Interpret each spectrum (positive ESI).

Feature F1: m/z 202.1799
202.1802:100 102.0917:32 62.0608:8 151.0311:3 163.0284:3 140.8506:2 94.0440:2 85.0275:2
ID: Likely 4-Hydroxy-1-(2-hydroxyethyl)-2,2,6,6-tetramethylpiperidine, CC1(C)CC(O)CC(C)(C)N1CCO (C11H23NO2, [M+H]+). (p = 0.73). RT 27.6 min. Collision energy 35.
Chance of each structure for C11H23NO2 [M+H]+: 4-Hydroxy-1-(2-hydroxyethyl)-2,2,6,6-tetramethylpiperidine, CC1(C)CC(O)CC(C)(C)N1CCO (73%); not listed (27%)
Peak assignments: 62.0608 C2H8NO+; 85.0275 C4H5O2+; 102.0917 C5H12NO+; 202.1802 C11H24NO2+ (precursor)

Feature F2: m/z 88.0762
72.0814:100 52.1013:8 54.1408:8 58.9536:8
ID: Ion formula C4H10NO+; adduct and structure open. A better scan would help confirm this. RT 27.5 min. Collision energy 35.

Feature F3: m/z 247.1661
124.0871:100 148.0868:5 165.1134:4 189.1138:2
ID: Tentative composition C12H19N6+. (p = 0.74). RT 27.2 min. Collision energy 35.
Peak assignments: 124.0871 C6H10N3+; 148.0868 C8H10N3+; 165.1134 C8H13N4+

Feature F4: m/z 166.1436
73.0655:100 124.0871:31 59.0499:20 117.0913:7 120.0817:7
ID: Ion C7H20NO3+, likely [M+NH4]+ of C7H16O3; structure open. Class: Organooxygen compounds. (p = 0.78). RT 27.3 min. Collision energy 35.
Peak assignments: 59.0499 C3H7O+; 73.0655 C4H9O+; 117.0913 C6H13O2+

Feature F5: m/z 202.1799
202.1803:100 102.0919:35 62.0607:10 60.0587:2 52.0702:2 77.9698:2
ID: Likely 4-Hydroxy-1-(2-hydroxyethyl)-2,2,6,6-tetramethylpiperidine, CC1(C)CC(O)CC(C)(C)N1CCO (C11H23NO2, [M+H]+). (p = 0.77). RT 27.1 min. Collision energy 35.
Chance of each structure for C11H23NO2 [M+H]+: 4-Hydroxy-1-(2-hydroxyethyl)-2,2,6,6-tetramethylpiperidine, CC1(C)CC(O)CC(C)(C)N1CCO (77%); not listed (23%)
Peak assignments: 62.0607 C2H8NO+; 102.0919 C5H12NO+; 202.1803 C11H24NO2+ (precursor)

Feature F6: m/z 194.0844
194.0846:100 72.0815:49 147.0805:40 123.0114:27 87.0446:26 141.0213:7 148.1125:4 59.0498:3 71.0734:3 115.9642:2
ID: Ion C7H16NO3S+, likely [M+H-H2O]+ of C7H17NO4S; structure open. A better scan would help confirm this. (p = 0.71). RT 27.4 min. Collision energy 35.
Chance of each structure for C7H17NO4S [M+H-H2O]+: 3-[2-hydroxypropyl(methyl)amino]propane-1-sulfonic acid, CC(O)CN(C)CCCS(=O)(=O)O (32%); not listed (68%)
Peak assignments: 59.0498 C3H7O+; 72.0815 C4H10N+; 87.0446 C4H7O2+; 123.0114 C3H7O3S+; 194.0846 C7H16NO3S+ (precursor)

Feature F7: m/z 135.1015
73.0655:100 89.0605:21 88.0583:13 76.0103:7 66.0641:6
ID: [M+H]+ of C6H14O3; a weak lead is 2-(2-Ethoxyethoxy)ethanol, CCOCCOCCO or something close to it. Class: Organooxygen compounds. (p = 0.52). RT 27.3 min. Collision energy 35.
Chance of each structure for C6H14O3 [M+H]+: 2-(2-Ethoxyethoxy)ethanol, CCOCCOCCO (47%); not listed (53%)
Peak assignments: 73.0655 C4H9O+; 89.0605 C4H9O2+

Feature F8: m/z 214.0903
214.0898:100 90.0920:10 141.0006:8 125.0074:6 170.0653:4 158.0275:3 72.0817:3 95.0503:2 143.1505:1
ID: Tentative composition C7H18NO4S+. What was isolated is the M+2 isotope of that ion. RT 27.4 min. Collision energy 35.

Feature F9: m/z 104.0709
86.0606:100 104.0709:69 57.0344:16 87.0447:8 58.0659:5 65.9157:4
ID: Tentatively 3-aminoisobutanoic acid, CC(CN)C(=O)O (C4H9NO2, [M+H]+). (p = 0.62). RT 27.4 min. Collision energy 35.
Chance of each structure for C4H9NO2 [M+H]+: 3-aminoisobutanoic acid, CC(CN)C(=O)O (62%); not listed (38%)
Peak assignments: 57.0344 C3H5O+; 58.0659 C3H8N+; 86.0606 C4H8NO+; 87.0447 C4H7O2+; 104.0709 C4H10NO2+ (precursor)

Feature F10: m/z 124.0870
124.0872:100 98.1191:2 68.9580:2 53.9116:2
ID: Ion formula C6H10N3+; adduct and structure open. A better scan would help confirm this. RT 27.6 min. Collision energy 35.

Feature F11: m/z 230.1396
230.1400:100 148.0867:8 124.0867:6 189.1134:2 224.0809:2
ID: Tentative composition C12H16N5+. (p = 0.83). RT 27.2 min. Collision energy 35.
Peak assignments: 124.0867 C6H10N3+; 148.0867 C8H10N3+; 189.1134 C10H13N4+; 230.1400 C12H16N5+ (precursor)

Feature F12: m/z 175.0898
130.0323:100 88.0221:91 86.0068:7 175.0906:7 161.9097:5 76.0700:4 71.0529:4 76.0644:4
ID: Tentatively N,N-dimethylmorpholine-4-carbothioamide, CN(C)C(=S)N1CCOCC1 (C7H14N2OS, [M+H]+). (p = 0.59). RT 27.3 min. Collision energy 35.
Chance of each structure for C7H14N2OS [M+H]+: N,N-dimethylmorpholine-4-carbothioamide, CN(C)C(=S)N1CCOCC1 (59%); not listed (41%)
Peak assignments: 86.0068 C3H4NS+; 88.0221 C3H6NS+; 130.0323 C5H8NOS+; 175.0906 C7H15N2OS+ (precursor)

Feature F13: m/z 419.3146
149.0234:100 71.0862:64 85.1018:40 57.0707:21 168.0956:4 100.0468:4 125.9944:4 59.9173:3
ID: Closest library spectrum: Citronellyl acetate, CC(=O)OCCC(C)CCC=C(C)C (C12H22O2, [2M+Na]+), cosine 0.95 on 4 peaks; too weak to name it. Formula candidates: C26H43O4+, score 0.85. If C26H43O4+: fragments: 149.0234 C8H5O3+, 85.1018 C6H13+, 71.0862 C5H11+, 57.0707 C4H9+. RT 27.3 min. Collision energy 35.

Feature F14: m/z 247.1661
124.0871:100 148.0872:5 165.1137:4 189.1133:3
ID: Tentative composition C12H19N6+. (p = 0.74). RT 27.6 min. Collision energy 35.
Peak assignments: 124.0871 C6H10N3+; 148.0872 C8H10N3+; 165.1137 C8H13N4+

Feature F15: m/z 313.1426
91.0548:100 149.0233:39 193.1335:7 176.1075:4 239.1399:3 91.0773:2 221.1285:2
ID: [M+H]+ of C19H20O4; probably Benzyl butyl phthalate, CCCCOC(=O)c1ccccc1C(=O)OCc1ccccc1 or a near isomer. Class: Benzene and substituted derivatives. (p = 0.86). RT 27.5 min. Collision energy 35.
Chance of each structure for C19H20O4 [M+H]+: Benzyl butyl phthalate, CCCCOC(=O)c1ccccc1C(=O)OCc1ccccc1 (86%); not listed (14%)
Peak assignments: 91.0548 C7H7+; 149.0233 C8H5O3+

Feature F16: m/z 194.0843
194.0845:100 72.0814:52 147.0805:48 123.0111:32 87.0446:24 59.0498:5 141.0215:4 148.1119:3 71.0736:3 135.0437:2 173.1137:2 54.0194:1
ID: Ion C7H16NO3S+, likely [M+H-H2O]+ of C7H17NO4S; structure open. A better scan would help confirm this. (p = 0.71). RT 27.0 min. Collision energy 35.
Chance of each structure for C7H17NO4S [M+H-H2O]+: 3-[2-hydroxypropyl(methyl)amino]propane-1-sulfonic acid, CC(O)CN(C)CCCS(=O)(=O)O (32%); not listed (68%)
Peak assignments: 59.0498 C3H7O+; 72.0814 C4H10N+; 87.0446 C4H7O2+; 123.0111 C3H7O3S+; 194.0845 C7H16NO3S+ (precursor)

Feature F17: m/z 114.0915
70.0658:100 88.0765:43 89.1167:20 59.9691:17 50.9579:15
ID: Tentative composition C6H12NO+. (p = 0.68). RT 27.5 min. Collision energy 35.
Peak assignments: 70.0658 C4H8N+; 88.0765 C4H10NO+

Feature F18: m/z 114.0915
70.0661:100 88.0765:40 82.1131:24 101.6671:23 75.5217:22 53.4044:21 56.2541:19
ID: Ion C6H12NO+, likely [M+H]+ of C6H11NO; structure open. (p = 0.77). RT 27.1 min. Collision energy 35.
Chance of each structure for C6H11NO [M+H]+: 2,4,5-trimethyl-2,5-dihydro-1,3-oxazole, CC1=NC(C)OC1C (14%); not listed (86%)
Peak assignments: 70.0661 C4H8N+; 88.0765 C4H10NO+

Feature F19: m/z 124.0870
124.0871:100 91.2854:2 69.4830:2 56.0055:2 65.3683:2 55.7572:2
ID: Ion formula C6H10N3+; adduct and structure open. A better scan would help confirm this. RT 27.2 min. Collision energy 35.

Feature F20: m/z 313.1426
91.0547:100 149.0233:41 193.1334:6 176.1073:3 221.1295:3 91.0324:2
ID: [M+H]+ of C19H20O4; probably Benzyl butyl phthalate, CCCCOC(=O)c1ccccc1C(=O)OCc1ccccc1 or a near isomer. Class: Benzene and substituted derivatives. (p = 0.86). RT 27.1 min. Collision energy 35.
Chance of each structure for C19H20O4 [M+H]+: Benzyl butyl phthalate, CCCCOC(=O)c1ccccc1C(=O)OCc1ccccc1 (86%); not listed (14%)
Peak assignments: 91.0547 C7H7+; 149.0233 C8H5O3+

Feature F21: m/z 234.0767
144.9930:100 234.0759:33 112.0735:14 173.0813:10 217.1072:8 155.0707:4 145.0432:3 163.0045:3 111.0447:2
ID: Tentatively C[N+](C)(CCO)CCCS(=O)(=O)[O-] (C7H17NO4S, [M+Na]+). Class: Organic sulfonic acids and derivatives. (p = 0.59). RT 27.7 min. Collision energy 35.
Chance of each structure for C7H17NO4S [M+Na]+: C[N+](C)(CCO)CCCS(=O)(=O)[O-] (59%); not listed (41%)
Peak assignments: 112.0735 C4H11NNaO+; 144.9930 C3H6NaO3S+; 234.0759 C7H17NNaO4S+ (precursor)

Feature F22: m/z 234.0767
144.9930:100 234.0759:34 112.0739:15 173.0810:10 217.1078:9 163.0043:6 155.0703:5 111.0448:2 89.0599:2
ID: Tentatively C[N+](C)(CCO)CCCS(=O)(=O)[O-] (C7H17NO4S, [M+Na]+). Class: Organic sulfonic acids and derivatives. (p = 0.59). RT 27.3 min. Collision energy 35.
Chance of each structure for C7H17NO4S [M+Na]+: C[N+](C)(CCO)CCCS(=O)(=O)[O-] (59%); not listed (41%)
Peak assignments: 112.0739 C4H11NNaO+; 144.9930 C3H6NaO3S+; 163.0043 C3H8NaO4S+; 234.0759 C7H17NNaO4S+ (precursor)

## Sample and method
Species: Mus musculus
Acquired on: Thermo Q Exactive Orbitrap
Time: embryonic day 18
Material: fetal brain
Health: diabetic pregnancy (hyperglycemic)
Treatment: 13C-glucose infusion of dam for 3 hours
Genotype: Akita diabetic dam
Run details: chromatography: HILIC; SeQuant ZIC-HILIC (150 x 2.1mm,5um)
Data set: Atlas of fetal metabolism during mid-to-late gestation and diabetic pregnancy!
